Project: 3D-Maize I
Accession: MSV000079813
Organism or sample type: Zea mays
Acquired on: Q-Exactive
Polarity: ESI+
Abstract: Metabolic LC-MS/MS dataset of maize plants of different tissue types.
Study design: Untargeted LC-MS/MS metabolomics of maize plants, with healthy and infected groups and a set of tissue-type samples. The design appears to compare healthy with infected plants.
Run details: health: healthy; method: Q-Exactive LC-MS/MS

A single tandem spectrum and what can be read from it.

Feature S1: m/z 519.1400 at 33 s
strong (>30%): 359.0654 317.0862 196.0428 [C9H10NO2S+] 188.0706 [C11H10NO2+] 177.0355 [C8H7N3S+•] 171.0111 [C7H7O3S+] 166.0863 [C9H12NO2+] 160.0780 130.0516 120.0824
medium (5-30%): 446.1293 341.0509 [C14H13O10+] 218.9910 210.0233 [C9H8NO3S+] 205.0998 198.0237 189.0766 184.0752 179.0514 [C8H9N3S+•] 174.9993 [C4H3N2O6+] 146.0616 133.0621 [C4H9N2O3+]
Interpretation: C19H27N4O11S+; most likely C19H26N4O11S as [M+H]+. No structure assigned. This scan alone may not settle the call. (p = 0.74)
